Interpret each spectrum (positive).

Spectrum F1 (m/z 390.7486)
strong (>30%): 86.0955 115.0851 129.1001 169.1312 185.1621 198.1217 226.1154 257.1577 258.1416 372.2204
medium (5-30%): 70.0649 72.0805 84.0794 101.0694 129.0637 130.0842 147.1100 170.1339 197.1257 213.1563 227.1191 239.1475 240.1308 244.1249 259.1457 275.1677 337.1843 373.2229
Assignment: Fragments with one fitting formula: 115.0851 C5H11N2O+, 101.0694 C4H9N2O+, 86.0955 C5H12N+, 84.0794 C5H10N+, 72.0805 C4H10N+, 70.0649 C4H8N+. Often a marker: 86.0955 (leucine or isoleucine immonium), 70.0649 (proline immonium); isomers are possible. No formula scored well. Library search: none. tR 166 s.

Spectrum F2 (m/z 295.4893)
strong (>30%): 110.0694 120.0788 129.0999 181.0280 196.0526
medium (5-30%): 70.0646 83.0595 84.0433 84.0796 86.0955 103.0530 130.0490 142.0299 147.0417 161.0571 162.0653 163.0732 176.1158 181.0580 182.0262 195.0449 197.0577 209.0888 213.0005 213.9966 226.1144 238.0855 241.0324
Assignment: Fragments with one fitting formula: 86.0955 C5H12N+, 84.0796 C5H10N+, 83.0595 C4H7N2+, 70.0646 C4H8N+. Often a marker: 84.0796 (lysine or pipecolate immonium), 70.0646 (proline immonium); isomers are possible. No formula scored well. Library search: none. tR 167 s.

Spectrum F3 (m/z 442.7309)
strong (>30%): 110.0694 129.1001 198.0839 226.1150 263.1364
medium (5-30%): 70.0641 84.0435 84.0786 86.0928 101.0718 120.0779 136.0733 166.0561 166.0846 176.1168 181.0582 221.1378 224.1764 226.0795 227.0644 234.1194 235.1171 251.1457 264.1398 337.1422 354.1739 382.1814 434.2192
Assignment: Fragments with one fitting formula: 84.0435 C4H6NO+, 70.0641 C4H8N+. Often a marker: 84.0435 (glutamate or glutamine fragment), 70.0641 (proline immonium); isomers are possible. No formula scored well. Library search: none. tR 168 s.

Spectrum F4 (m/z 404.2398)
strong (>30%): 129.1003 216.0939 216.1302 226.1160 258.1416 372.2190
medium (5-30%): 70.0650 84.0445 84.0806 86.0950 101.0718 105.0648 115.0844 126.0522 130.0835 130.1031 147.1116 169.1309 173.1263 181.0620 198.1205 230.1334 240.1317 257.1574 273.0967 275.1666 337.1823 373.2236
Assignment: Fragments with one fitting formula: 105.0648 C3H9N2O2+, 86.0950 C5H12N+, 84.0806 C5H10N+, 84.0445 C4H6NO+, 70.0650 C4H8N+. Often a marker: 84.0806 (lysine or pipecolate immonium), 70.0650 (proline immonium); isomers are possible. No formula scored well. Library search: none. tR 163 s.

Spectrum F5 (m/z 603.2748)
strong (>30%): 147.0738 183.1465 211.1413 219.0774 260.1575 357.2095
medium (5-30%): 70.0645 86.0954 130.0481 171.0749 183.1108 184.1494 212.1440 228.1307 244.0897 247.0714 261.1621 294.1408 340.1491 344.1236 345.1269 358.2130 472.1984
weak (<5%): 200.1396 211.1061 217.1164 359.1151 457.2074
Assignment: Fragments with one fitting formula: 86.0954 C5H12N+, 70.0645 C4H8N+. No formula scored well. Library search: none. tR 166 s.

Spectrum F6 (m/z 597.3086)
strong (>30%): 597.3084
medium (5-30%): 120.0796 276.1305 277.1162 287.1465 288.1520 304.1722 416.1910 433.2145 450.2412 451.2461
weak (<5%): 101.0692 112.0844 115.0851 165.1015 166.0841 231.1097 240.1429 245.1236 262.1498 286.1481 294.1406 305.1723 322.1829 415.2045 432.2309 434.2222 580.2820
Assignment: Fragments with one fitting formula: 120.0796 C8H10N+, 115.0851 C5H11N2O+, 101.0692 C4H9N2O+. Often a marker: 120.0796 (phenylalanine immonium); isomers are possible. Formula candidates: C23H45N6O12+ (97% of fragment height). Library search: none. tR 163 s.

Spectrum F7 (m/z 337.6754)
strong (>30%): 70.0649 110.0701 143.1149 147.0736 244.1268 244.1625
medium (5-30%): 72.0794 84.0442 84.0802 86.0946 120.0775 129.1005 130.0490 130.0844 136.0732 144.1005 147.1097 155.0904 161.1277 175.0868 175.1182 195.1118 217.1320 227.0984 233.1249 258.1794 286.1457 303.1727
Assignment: Fragments with one fitting formula: 130.0490 C5H8NO3+, 84.0802 C5H10N+, 84.0442 C4H6NO+, 72.0794 C4H10N+, 70.0649 C4H8N+. Often a marker: 84.0802 (lysine or pipecolate immonium), 70.0649 (proline immonium); isomers are possible. No formula scored well. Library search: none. tR 165 s.

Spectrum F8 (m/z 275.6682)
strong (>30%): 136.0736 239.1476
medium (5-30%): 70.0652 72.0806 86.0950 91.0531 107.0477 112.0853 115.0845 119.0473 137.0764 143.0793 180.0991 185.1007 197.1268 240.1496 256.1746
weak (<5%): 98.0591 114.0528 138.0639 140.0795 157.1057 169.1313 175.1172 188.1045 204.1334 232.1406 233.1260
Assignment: Fragments with one fitting formula: 72.0806 C4H10N+, 70.0652 C4H8N+. No formula scored well. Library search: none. tR 164 s.

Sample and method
Sample origin: Mus musculus
Acquired on: impact
Run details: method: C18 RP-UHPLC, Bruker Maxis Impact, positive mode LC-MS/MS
Keywords: GNPS, Metabolomics, mus musculus
